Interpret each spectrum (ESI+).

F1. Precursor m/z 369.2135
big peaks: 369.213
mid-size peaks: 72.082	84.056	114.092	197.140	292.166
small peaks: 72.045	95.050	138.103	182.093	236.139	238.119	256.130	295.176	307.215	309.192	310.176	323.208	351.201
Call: Likely formula C17H28N4O5 ([M+H]+, ion C17H29N4O5+). Confidence 0.75. Collision energy 27.5.
Peaks:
72.045 = C3H6NO+
72.082 = C4H10N+
84.056 = C3H6N3+
114.092 = C6H12NO+
138.103 = C7H12N3+
197.140 = C9H17N4O+
238.119 = C11H16N3O3+
256.130 = C11H18N3O4+
292.166 = C15H22N3O3+ (C2H7NO2 lost)
295.176 = C14H23N4O3+ (C3H6O2 lost)
310.176 = C15H24N3O4+ (C2H5NO lost)
323.208 = C16H27N4O3+ (CH2O2 lost)
369.213 = C17H29N4O5+ (precursor)

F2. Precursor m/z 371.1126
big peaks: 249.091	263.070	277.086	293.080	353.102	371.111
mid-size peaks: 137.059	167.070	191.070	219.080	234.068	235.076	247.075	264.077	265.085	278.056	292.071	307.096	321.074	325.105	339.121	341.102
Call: Precursor loses H2O to 353.102, CH2O to 341.102. No formula scored well. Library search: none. Collision energy 27.5.

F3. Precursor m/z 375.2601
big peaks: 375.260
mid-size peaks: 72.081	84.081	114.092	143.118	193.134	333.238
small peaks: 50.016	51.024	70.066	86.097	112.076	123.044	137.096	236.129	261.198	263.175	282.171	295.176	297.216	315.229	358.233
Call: Likely formula C17H34N4O5 ([M+H]+, ion C17H35N4O5+). Confidence 0.85. Collision energy 27.5.
Peaks:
51.024 = C4H3+
70.066 = C4H8N+
72.081 = C4H10N+
84.081 = C5H10N+
86.097 = C5H12N+
114.092 = C6H12NO+
123.044 = C7H7O2+
143.118 = C7H15N2O+
193.134 = C11H17N2O+
295.176 = C14H23N4O3+ (C3H12O2 lost)
375.260 = C17H35N4O5+ (precursor)

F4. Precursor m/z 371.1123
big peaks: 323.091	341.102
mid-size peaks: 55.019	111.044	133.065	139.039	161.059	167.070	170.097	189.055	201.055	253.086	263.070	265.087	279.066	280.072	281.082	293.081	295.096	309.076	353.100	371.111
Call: Likely formula C20H18O7 ([M+H]+, ion C20H19O7+). Confidence 0.78. Collision energy 27.5.
Peaks:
55.019 = C3H3O+
111.044 = C6H7O2+
133.065 = C9H9O+
139.039 = C7H7O3+
161.059 = C10H9O2+
167.070 = C9H11O3+
189.055 = C11H9O3+
201.055 = C12H9O3+
253.086 = C16H13O3+
265.087 = C17H13O3+
279.066 = C17H11O4+ (C3H8O3 lost)
281.082 = C17H13O4+ (C3H6O3 lost)
293.081 = C18H13O4+ (C2H6O3 lost)
309.076 = C18H13O5+ (C2H6O2 lost)
323.091 = C19H15O5+ (CH4O2 lost)
341.102 = C19H17O6+ (CH2O lost)
371.111 = C20H19O7+ (precursor)

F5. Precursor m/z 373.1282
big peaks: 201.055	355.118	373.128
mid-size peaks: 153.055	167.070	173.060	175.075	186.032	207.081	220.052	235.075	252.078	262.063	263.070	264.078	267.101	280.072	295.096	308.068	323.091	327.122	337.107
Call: Likely formula C20H20O7 ([M+H]+, ion C20H21O7+). Confidence 0.87. Collision energy 27.5.
Peaks:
153.055 = C8H9O3+
167.070 = C9H11O3+
173.060 = C11H9O2+
175.075 = C11H11O2+
201.055 = C12H9O3+
207.081 = C15H11O+
235.075 = C16H11O2+
263.070 = C17H11O3+
295.096 = C18H15O4+ (C2H6O3 lost)
323.091 = C19H15O5+ (CH6O2 lost)
327.122 = C19H19O5+ (CH2O2 lost)
337.107 = C20H17O5+ (2 H2O lost)
355.118 = C20H19O6+ (H2O lost)
373.128 = C20H21O7+ (precursor)

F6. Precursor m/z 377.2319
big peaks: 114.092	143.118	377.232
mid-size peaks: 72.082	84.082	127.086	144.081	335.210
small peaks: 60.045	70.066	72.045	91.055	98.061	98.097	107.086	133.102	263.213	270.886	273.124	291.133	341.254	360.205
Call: Small ions: 144.081 C10H10N+, 143.118 C7H15N2O+, 127.086 C6H11N2O+, 114.092 C6H12NO+, 72.045 C3H6NO+. Formula candidates: C17H34ClN4O3+ (score 0.12, explains 68%). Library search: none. Collision energy 27.5.

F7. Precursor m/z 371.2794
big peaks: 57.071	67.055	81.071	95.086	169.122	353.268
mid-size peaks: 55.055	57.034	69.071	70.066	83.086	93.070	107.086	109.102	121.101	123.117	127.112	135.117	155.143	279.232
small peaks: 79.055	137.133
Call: Tentatively the lipid MG 18:2;O (C21H38O5, [M+H]+). Confidence 0.51. Collision energy 27.5.
Peaks:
55.055 = C4H7+
57.034 = C3H5O+
57.071 = C4H9+
67.055 = C5H7+
69.071 = C5H9+
81.071 = C6H9+
83.086 = C6H11+
93.070 = C7H9+
95.086 = C7H11+
107.086 = C8H11+
109.102 = C8H13+
121.101 = C9H13+
123.117 = C9H15+
127.112 = C8H15O+
135.117 = C10H15+
155.143 = C10H19O+
169.122 = C10H17O2+
279.232 = C18H31O2+ (C3H8O3 lost)
353.268 = C21H37O4+ (H2O lost)

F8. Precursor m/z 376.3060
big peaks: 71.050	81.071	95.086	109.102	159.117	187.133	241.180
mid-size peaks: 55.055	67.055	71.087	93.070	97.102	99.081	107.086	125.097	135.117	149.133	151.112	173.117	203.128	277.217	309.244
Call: Likely formula C20H38O5 ([M+NH4]+, ion C20H42NO5+). Class: Fatty Acyls. Confidence 0.87. Collision energy 27.5.
Peaks:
55.055 = C4H7+
67.055 = C5H7+
71.050 = C4H7O+
71.087 = C5H11+
81.071 = C6H9+
93.070 = C7H9+
95.086 = C7H11+
97.102 = C7H13+
99.081 = C6H11O+
107.086 = C8H11+
109.102 = C8H13+
125.097 = C8H13O+
135.117 = C10H15+
149.133 = C11H17+
151.112 = C10H15O+
159.117 = C12H15+
173.117 = C9H17O3+
187.133 = C10H19O3+
203.128 = C10H19O4+
277.217 = C18H29O2+ (C2H13NO3 lost)

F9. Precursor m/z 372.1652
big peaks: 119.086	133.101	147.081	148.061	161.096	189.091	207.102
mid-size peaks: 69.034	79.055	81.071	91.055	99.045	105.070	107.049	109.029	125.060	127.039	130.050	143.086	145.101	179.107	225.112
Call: Best ion formula, uncertain: C17H26NO8+. Confidence 0.84. Collision energy 27.5.
Peaks:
69.034 = C4H5O+
79.055 = C6H7+
81.071 = C6H9+
91.055 = C7H7+
99.045 = C5H7O2+
105.070 = C8H9+
107.049 = C7H7O+
109.029 = C6H5O2+
119.086 = C9H11+
125.060 = C7H9O2+
127.039 = C6H7O3+
130.050 = C5H8NO3+
133.101 = C10H13+
143.086 = C11H11+
145.101 = C11H13+
147.081 = C10H11O+
148.061 = C5H10NO4+
161.096 = C11H13O+
179.107 = C11H15O2+
189.091 = C12H13O2+
207.102 = C12H15O3+
225.112 = C12H17O4+

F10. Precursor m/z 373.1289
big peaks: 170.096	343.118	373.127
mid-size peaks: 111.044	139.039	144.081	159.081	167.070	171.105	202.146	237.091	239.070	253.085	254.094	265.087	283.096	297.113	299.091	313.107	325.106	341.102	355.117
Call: Likely formula C20H20O7 ([M+H]+, ion C20H21O7+). Confidence 0.82. Collision energy 27.5.
Peaks:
111.044 = C6H7O2+
139.039 = C7H7O3+
159.081 = C11H11O+
167.070 = C9H11O3+
237.091 = C16H13O2+
239.070 = C15H11O3+
265.087 = C17H13O3+
283.096 = C17H15O4+ (C3H6O3 lost)
297.113 = C18H17O4+ (C2H4O3 lost)
299.091 = C17H15O5+ (C3H6O2 lost)
313.107 = C18H17O5+ (C2H4O2 lost)
341.102 = C19H17O6+ (CH4O lost)
343.118 = C19H19O6+ (CH2O lost)
373.127 = C20H21O7+ (precursor)

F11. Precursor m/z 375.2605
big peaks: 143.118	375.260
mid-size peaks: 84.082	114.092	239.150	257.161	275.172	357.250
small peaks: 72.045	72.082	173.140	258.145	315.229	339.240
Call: Likely formula C17H34N4O5 ([M+H]+, ion C17H35N4O5+). Confidence 0.83. Collision energy 27.5.
Peaks:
72.045 = C3H6NO+
72.082 = C4H10N+
84.082 = C5H10N+
114.092 = C6H12NO+
143.118 = C7H15N2O+
257.161 = C11H21N4O3+
258.145 = C11H20N3O4+
275.172 = C11H23N4O4+
315.229 = C16H31N2O4+ (CH4N2O lost)
339.240 = C17H31N4O3+ (2 H2O lost)
357.250 = C17H33N4O4+ (H2O lost)
375.260 = C17H35N4O5+ (precursor)

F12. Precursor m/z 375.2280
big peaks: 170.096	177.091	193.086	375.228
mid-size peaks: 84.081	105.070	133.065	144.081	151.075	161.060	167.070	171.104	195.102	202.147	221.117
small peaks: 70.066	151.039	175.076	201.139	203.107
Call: Best ion formula, uncertain: C21H31N2O4+. Confidence 0.82. Collision energy 27.5.
Peaks:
84.081 = C5H10N+
105.070 = C8H9+
133.065 = C9H9O+
144.081 = C10H10N+
151.075 = C9H11O2+
161.060 = C10H9O2+
167.070 = C9H11O3+
170.096 = C12H12N+
171.104 = C12H13N+•
177.091 = C11H13O2+
193.086 = C11H13O3+
195.102 = C11H15O3+
202.147 = C13H18N2+•
221.117 = C13H17O3+
375.228 = C21H31N2O4+ (precursor)

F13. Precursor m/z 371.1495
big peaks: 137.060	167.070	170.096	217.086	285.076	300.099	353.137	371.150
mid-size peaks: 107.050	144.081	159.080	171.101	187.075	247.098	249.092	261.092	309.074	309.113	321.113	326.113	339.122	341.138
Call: Best ion formula, uncertain: C21H23O6+. Confidence 0.90. Collision energy 27.5.
Peaks:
107.050 = C7H7O+
137.060 = C8H9O2+
159.080 = C11H11O+
167.070 = C9H11O3+
187.075 = C12H11O2+
217.086 = C13H13O3+
247.098 = C14H15O4+
249.092 = C17H13O2+
261.092 = C18H13O2+
285.076 = C16H13O5+ (C5H10O lost)
300.099 = C17H16O5+•
309.113 = C19H17O4+ (C2H6O2 lost)
321.113 = C20H17O4+ (CH6O2 lost)
339.122 = C20H19O5+ (CH4O lost)
341.138 = C20H21O5+ (CH2O lost)
371.150 = C21H23O6+ (precursor)

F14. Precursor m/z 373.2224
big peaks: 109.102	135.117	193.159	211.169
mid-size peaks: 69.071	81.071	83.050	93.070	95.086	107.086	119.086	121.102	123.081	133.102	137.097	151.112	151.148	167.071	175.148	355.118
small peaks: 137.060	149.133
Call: Likely formula C19H32O7 ([M+H]+, ion C19H33O7+). Class: Fatty Acyls. Confidence 0.96. Collision energy 27.5.
Candidates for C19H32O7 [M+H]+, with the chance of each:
CC1=CC(=O)CC(C)(C)C1CCC(C)OC1OC(CO)C(O)C(O)C1O: 0.12
other: 0.88
Peaks:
69.071 = C5H9+
81.071 = C6H9+
83.050 = C5H7O+
93.070 = C7H9+
95.086 = C7H11+
107.086 = C8H11+
109.102 = C8H13+
119.086 = C9H11+
121.102 = C9H13+
123.081 = C8H11O+
133.102 = C10H13+
135.117 = C10H15+
137.097 = C9H13O+
151.112 = C10H15O+
151.148 = C11H19+
167.071 = C9H11O3+
175.148 = C13H19+
193.159 = C13H21O+
211.169 = C13H23O2+

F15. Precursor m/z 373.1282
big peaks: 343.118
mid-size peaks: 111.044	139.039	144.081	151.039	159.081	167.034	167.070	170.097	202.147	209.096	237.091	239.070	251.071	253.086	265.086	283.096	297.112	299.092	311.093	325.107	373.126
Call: Likely formula C20H20O7 ([M+H]+, ion C20H21O7+). Confidence 0.83. Collision energy 27.5.
Peaks:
111.044 = C6H7O2+
139.039 = C7H7O3+
151.039 = C8H7O3+
159.081 = C11H11O+
167.034 = C8H7O4+
167.070 = C9H11O3+
209.096 = C15H13O+
237.091 = C16H13O2+
239.070 = C15H11O3+
251.071 = C16H11O3+
253.086 = C16H13O3+
265.086 = C17H13O3+
299.092 = C17H15O5+ (C3H6O2 lost)
311.093 = C18H15O5+ (C2H6O2 lost)
325.107 = C19H17O5+ (CH4O2 lost)
343.118 = C19H19O6+ (CH2O lost)
373.126 = C20H21O7+ (precursor)

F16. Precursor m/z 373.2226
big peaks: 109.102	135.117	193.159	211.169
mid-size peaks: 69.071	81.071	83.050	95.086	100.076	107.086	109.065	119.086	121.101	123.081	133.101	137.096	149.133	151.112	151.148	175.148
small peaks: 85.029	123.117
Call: Likely formula C19H32O7 ([M+H]+, ion C19H33O7+). Class: Fatty Acyls. Confidence 0.97. Collision energy 27.5.
Candidates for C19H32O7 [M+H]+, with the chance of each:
CC1=CC(=O)CC(C)(C)C1CCC(C)OC1OC(CO)C(O)C(O)C1O: 0.12
other: 0.88
Peaks:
69.071 = C5H9+
81.071 = C6H9+
83.050 = C5H7O+
95.086 = C7H11+
107.086 = C8H11+
109.065 = C7H9O+
109.102 = C8H13+
119.086 = C9H11+
121.101 = C9H13+
123.081 = C8H11O+
133.101 = C10H13+
135.117 = C10H15+
137.096 = C9H13O+
149.133 = C11H17+
151.112 = C10H15O+
151.148 = C11H19+
175.148 = C13H19+
193.159 = C13H21O+
211.169 = C13H23O2+

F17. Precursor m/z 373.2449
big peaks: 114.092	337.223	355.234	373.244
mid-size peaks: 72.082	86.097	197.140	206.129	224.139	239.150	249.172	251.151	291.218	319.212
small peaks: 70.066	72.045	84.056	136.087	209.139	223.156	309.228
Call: Likely formula C17H32N4O5 ([M+H]+, ion C17H33N4O5+). Confidence 0.72. Collision energy 27.5.
Peaks:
72.045 = C3H6NO+
72.082 = C4H10N+
86.097 = C5H12N+
114.092 = C6H12NO+
197.140 = C9H17N4O+
224.139 = C11H18N3O2+
239.150 = C11H19N4O2+
319.212 = C17H27N4O2+ (3 H2O lost)
337.223 = C17H29N4O3+ (2 H2O lost)
355.234 = C17H31N4O4+ (H2O lost)
373.244 = C17H33N4O5+ (precursor)

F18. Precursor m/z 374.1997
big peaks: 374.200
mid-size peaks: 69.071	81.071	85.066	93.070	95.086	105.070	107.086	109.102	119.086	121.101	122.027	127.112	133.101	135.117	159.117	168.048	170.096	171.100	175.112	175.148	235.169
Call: Best ion formula, uncertain: C18H32NO5S+. Confidence 0.79. Collision energy 27.5.
Peaks:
69.071 = C5H9+
81.071 = C6H9+
85.066 = C5H9O+
93.070 = C7H9+
95.086 = C7H11+
105.070 = C8H9+
107.086 = C8H11+
109.102 = C8H13+
119.086 = C9H11+
121.101 = C9H13+
122.027 = C3H8NO2S+
127.112 = C8H15O+
133.101 = C10H13+
135.117 = C10H15+
159.117 = C12H15+
168.048 = C8H10NOS+
170.096 = C12H12N+
175.112 = C12H15O+
175.148 = C13H19+
235.169 = C15H23O2+
374.200 = C18H32NO5S+ (precursor)

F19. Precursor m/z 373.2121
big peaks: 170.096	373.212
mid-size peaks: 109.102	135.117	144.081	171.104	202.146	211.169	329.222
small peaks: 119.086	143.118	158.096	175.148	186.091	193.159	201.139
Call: Likely formula C21H28N2O4 ([M+H]+, ion C21H29N2O4+). Class: Indoles and derivatives. Confidence 0.72. Collision energy 27.5.
Peaks:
109.102 = C8H13+
135.117 = C10H15+
144.081 = C10H10N+
170.096 = C12H12N+
171.104 = C12H13N+•
202.146 = C13H18N2+•
211.169 = C13H23O2+
329.222 = C20H29N2O2+ (CO2 lost)
373.212 = C21H29N2O4+ (precursor)

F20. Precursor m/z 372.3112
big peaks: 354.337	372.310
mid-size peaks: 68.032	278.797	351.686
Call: Best ion formula, uncertain: C21H42NO4+. Much of the strong signal is not assigned to this ion. Collision energy 27.5.

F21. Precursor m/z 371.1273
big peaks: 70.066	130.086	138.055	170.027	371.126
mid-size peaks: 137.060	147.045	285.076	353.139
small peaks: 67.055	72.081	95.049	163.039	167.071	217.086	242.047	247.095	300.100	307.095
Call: Best ion formula, uncertain: C16H23N2O6S+. Confidence 0.64. Collision energy 27.5.
Peaks:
70.066 = C4H8N+
130.086 = C6H12NO2+
137.060 = C8H9O2+
138.055 = C7H8NO2+
147.045 = C9H7O2+
167.071 = C9H11O3+
170.027 = C7H8NO2S+
217.086 = C13H13O3+
371.126 = C16H23N2O6S+ (precursor)

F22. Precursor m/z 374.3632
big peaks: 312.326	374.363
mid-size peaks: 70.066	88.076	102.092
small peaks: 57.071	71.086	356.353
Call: [M+H]+ of C22H47NO3; a weak lead is 2-[hexadecyl-[2-(2-hydroxyethoxy)ethyl]amino]ethanol, CCCCCCCCCCCCCCCCN(CCO)CCOCCO or something close to it. Confidence 0.61. Collision energy 27.5.
Candidates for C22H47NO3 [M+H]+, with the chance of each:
2-[hexadecyl-[2-(2-hydroxyethoxy)ethyl]amino]ethanol, CCCCCCCCCCCCCCCCN(CCO)CCOCCO: 0.61
other: 0.39
Peaks:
57.071 = C4H9+
70.066 = C4H8N+
88.076 = C4H10NO+
102.092 = C5H12NO+
312.326 = C20H42NO+ (C2H6O2 lost)
356.353 = C22H46NO2+ (H2O lost)
374.363 = C22H48NO3+ (precursor)

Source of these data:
Study organism: Selaginella moellendorffii
Mass spectrometer: Q Exactive
Title: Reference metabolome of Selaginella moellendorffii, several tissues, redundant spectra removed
